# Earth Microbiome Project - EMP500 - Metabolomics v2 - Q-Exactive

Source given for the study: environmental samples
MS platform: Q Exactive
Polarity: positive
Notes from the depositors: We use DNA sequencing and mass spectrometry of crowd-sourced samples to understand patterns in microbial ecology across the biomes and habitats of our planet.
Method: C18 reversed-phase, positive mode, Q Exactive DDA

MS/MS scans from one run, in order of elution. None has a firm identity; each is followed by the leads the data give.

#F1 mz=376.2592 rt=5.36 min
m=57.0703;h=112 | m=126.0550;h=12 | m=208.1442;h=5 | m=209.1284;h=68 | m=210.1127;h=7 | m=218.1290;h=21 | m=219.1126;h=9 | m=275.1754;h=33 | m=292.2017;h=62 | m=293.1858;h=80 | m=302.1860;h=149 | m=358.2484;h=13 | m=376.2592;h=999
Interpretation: Likely CC(C)(C)C(=O)Nc1cc(NC(=O)C(C)(C)C)cc(NC(=O)C(C)(C)C)c1 (C21H33N3O3, [M+H]+).
Possible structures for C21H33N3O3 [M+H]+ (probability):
CC(C)(C)C(=O)Nc1cc(NC(=O)C(C)(C)C)cc(NC(=O)C(C)(C)C)c1 (0.75)
none of these (0.25)
Peaks:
376.2592: C21H34N3O3+ precursor
358.2484: C21H32N3O2+ (loss of H2O)
302.1860: C17H24N3O2+ (loss of C4H10O)
293.1858: C16H25N2O3+ (loss of C5H9N)
292.2017: C16H26N3O2+ (piece *Nc1cc(NC(=O)C(C)(C)C)cc(NC(=O)C(C)(C)C)c1)
275.1754: C16H23N2O2+ (piece *c1cc(NC(=O)C(C)(C)C)cc(NC(=O)C(C)(C)C)c1)
219.1126: C12H15N2O2+ (loss of C9H19NO)
218.1290: C12H16N3O+ (loss of C9H18O2)
210.1127: C11H16NO3+ (loss of C10H18N2)
209.1284: C11H17N2O2+ (loss of C10H17NO)
126.0550: C6H8NO2+
57.0703: C4H9+ (piece *C(C)(C)C)

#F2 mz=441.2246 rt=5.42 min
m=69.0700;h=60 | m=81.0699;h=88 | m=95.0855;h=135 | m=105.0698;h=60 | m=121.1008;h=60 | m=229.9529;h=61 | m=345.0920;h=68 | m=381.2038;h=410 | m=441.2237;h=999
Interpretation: Likely formula C24H34O6 ([M+Na]+, ion C24H34NaO6+).
Possible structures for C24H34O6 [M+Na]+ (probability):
CC(=O)OC1CC2=C(COC2=O)C2(C)C(OC(C)=O)CC3C(C)(C)CCCC3(C)C12 (0.05)
COC(=O)C1(C)CCCC2(C)C(CCc3ccoc3C=O)C(COC(C)=O)CCC12 (0.05)
C=C1CCC2C(C)(COC(C)=O)CCCC2(C)C1CCC1=CC(=O)OC1OC(C)=O (in silico) (0.04)
Mexrenoic acid, COC(=O)C1CC2=CC(=O)CCC2(C)C2CCC3(C)C(CCC3(O)CCC(=O)O)C12 (0.04)
none of these (0.82)
Peaks:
441.2237: C24H34NaO6+ precursor
381.2038: C22H30NaO4+ (loss of C2H4O2)
121.1008: C9H13+
105.0698: C8H9+
95.0855: C7H11+
81.0699: C6H9+
69.0700: C5H9+

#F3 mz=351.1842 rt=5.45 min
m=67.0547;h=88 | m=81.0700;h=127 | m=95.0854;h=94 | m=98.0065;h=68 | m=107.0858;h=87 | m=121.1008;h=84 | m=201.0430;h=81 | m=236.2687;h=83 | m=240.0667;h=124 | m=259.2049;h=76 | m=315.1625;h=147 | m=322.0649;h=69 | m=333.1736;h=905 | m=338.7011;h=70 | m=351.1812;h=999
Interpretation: Mass differences fit H2O to 333.1736, 2 H2O to 315.1625. Small ions: 121.1008 C9H13+, 107.0858 C8H11+, 95.0854 C7H11+, 81.0700 C6H9+, 67.0547 C5H7+. No formula scored well. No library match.

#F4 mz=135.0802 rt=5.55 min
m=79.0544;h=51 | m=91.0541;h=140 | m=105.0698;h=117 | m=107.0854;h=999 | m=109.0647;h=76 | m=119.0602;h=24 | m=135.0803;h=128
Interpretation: Likely formula C9H10O ([M+H]+, ion C9H11O+). Class: Benzene and substituted derivatives.
Possible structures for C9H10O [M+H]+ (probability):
3,4-Dimethylbenzaldehyde, Cc1ccc(C=O)cc1C (0.15)
2,4-Dimethylbenzaldehyde, Cc1ccc(C=O)c(C)c1 (0.07)
3,5-Dimethylbenzaldehyde, Cc1cc(C)cc(C=O)c1 (0.04)
none of these (0.74)
Peaks:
135.0803: C9H11O+ precursor
109.0647: C7H9O+ (loss of C2H2)
107.0854: C8H11+ (loss of CO)
105.0698: C8H9+ (loss of CH2O)
91.0541: C7H7+ (loss of C2H4O)
79.0544: C6H7+ (loss of C3H4O)

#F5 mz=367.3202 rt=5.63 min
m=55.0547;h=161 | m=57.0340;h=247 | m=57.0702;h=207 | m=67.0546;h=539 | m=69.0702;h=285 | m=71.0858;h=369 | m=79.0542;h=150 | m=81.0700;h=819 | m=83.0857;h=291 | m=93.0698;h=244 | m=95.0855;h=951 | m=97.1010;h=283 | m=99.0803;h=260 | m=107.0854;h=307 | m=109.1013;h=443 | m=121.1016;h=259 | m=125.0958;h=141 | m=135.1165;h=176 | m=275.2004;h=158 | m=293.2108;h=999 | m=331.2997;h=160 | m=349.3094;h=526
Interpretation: Likely formula C23H42O3 ([M+H]+, ion C23H43O3+).
Peaks:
349.3094: C23H41O2+ (loss of H2O)
331.2997: C23H39O+ (loss of 2 H2O)
135.1165: C10H15+
125.0958: C8H13O+
121.1016: C9H13+
109.1013: C8H13+
107.0854: C8H11+
99.0803: C6H11O+
97.1010: C7H13+
95.0855: C7H11+
93.0698: C7H9+
83.0857: C6H11+
81.0700: C6H9+
79.0542: C6H7+
71.0858: C5H11+
69.0702: C5H9+
67.0546: C5H7+
57.0702: C4H9+
57.0340: C3H5O+
55.0547: C4H7+

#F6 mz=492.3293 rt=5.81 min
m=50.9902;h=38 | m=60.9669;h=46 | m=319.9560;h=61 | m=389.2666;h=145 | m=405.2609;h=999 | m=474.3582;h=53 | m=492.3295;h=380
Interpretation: Ion formula probably C26H47NNaO6+.
Peaks:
492.3295: C26H47NNaO6+ precursor
405.2609: C22H38NaO5+ (loss of C4H9NO)
389.2666: C22H38NaO4+ (loss of C4H9NO2)

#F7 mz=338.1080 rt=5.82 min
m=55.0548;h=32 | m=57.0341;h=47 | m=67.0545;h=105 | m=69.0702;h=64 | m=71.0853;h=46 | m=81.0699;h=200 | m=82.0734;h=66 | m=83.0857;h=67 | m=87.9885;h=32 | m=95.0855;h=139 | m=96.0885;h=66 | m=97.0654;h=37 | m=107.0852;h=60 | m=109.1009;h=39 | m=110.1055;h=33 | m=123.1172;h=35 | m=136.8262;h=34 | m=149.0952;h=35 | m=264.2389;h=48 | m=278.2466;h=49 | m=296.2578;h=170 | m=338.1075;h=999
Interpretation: Ion formula probably C18H18NaO5+. What was isolated is the M+1 isotope of that ion.

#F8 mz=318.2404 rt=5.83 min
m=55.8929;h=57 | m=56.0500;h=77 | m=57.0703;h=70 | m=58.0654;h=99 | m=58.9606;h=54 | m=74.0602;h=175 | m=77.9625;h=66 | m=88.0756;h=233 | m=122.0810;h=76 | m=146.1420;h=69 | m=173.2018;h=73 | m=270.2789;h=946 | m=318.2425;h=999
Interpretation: Ion formula probably C18H33NNaO2+. Another ion of the same compound would help confirm this.

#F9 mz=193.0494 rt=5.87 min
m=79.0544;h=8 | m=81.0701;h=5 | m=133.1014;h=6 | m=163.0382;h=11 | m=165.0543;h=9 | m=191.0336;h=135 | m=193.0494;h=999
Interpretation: The ion is C10H9O4+.

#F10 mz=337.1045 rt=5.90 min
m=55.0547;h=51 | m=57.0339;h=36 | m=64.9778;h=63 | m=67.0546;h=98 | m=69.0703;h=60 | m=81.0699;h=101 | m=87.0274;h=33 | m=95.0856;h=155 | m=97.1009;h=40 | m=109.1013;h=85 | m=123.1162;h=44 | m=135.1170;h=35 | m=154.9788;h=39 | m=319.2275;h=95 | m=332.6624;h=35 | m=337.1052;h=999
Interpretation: Ion formula probably C18H18NaO5+.
Peaks:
337.1052: C18H18NaO5+ precursor
135.1170: C10H15+
109.1013: C8H13+
97.1009: C7H13+
95.0856: C7H11+
81.0699: C6H9+
69.0703: C5H9+
67.0546: C5H7+
57.0339: C3H5O+
55.0547: C4H7+

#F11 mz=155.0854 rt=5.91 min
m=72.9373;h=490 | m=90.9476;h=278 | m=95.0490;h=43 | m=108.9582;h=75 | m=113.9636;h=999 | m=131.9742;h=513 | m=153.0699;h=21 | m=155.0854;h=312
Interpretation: Ion formula probably C12H11+. May be an in-source fragment. Some main peaks are unassigned, so the spectrum may be mixed.

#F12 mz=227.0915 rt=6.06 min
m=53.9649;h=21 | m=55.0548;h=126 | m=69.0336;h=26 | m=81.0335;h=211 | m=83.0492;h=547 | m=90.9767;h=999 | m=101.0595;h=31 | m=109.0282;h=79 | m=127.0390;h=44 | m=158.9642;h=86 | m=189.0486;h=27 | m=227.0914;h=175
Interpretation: The ion is C11H15O5+.

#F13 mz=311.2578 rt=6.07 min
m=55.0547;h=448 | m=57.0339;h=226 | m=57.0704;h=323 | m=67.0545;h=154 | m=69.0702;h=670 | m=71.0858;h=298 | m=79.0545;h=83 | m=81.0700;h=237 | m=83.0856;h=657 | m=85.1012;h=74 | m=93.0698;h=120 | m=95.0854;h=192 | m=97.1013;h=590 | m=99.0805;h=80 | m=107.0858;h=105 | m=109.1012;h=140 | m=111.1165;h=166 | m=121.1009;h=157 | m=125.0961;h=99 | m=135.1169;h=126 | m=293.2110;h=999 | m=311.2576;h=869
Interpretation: The ion is C19H35O3+. Class: Glycerolipids.
Peaks:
311.2576: C19H35O3+ precursor
135.1169: C10H15+ (loss of C9H20O3)
125.0961: C8H13O+ (loss of C11H22O2)
121.1009: C9H13+ (loss of C10H22O3)
111.1165: C8H15+
109.1012: C8H13+
107.0858: C8H11+
99.0805: C6H11O+
97.1013: C7H13+
95.0854: C7H11+
93.0698: C7H9+
85.1012: C6H13+
83.0856: C6H11+
81.0700: C6H9+
79.0545: C6H7+
71.0858: C5H11+
69.0702: C5H9+
67.0545: C5H7+
57.0704: C4H9+
57.0339: C3H5O+
55.0547: C4H7+

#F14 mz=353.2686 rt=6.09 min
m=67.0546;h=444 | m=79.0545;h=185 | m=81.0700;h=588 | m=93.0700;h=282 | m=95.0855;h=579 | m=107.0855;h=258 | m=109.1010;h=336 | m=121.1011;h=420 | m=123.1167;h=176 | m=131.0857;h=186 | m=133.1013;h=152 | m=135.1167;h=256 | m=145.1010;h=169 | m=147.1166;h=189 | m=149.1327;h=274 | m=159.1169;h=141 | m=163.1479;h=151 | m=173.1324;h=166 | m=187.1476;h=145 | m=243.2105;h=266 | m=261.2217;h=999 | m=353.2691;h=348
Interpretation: Tentatively the lipid MG 18:3 (C21H36O4, [M+H]+).
Peaks:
353.2691: C21H37O4+ precursor
261.2217: C18H29O+ (loss of C3H8O3)
243.2105: C18H27+ (loss of C3H10O4)
187.1476: C14H19+ (loss of C7H18O4)
173.1324: C13H17+ (loss of C8H20O4)
163.1479: C12H19+ (loss of C9H18O4)
159.1169: C12H15+ (loss of C9H22O4)
149.1327: C11H17+
147.1166: C11H15+
145.1010: C11H13+
135.1167: C10H15+
133.1013: C10H13+
131.0857: C10H11+
123.1167: C9H15+
121.1011: C9H13+
109.1010: C8H13+
107.0855: C8H11+
95.0855: C7H11+
93.0700: C7H9+
81.0700: C6H9+
79.0545: C6H7+
67.0546: C5H7+

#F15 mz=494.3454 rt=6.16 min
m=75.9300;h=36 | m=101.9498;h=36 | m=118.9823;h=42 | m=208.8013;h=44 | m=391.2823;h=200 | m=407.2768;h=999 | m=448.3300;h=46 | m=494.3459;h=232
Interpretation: Ion formula probably C26H49NNaO6+. This scan alone may not settle the call.
Peaks:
494.3459: C26H49NNaO6+ precursor
407.2768: C22H40NaO5+ (loss of C4H9NO)
391.2823: C22H40NaO4+ (loss of C4H9NO2)
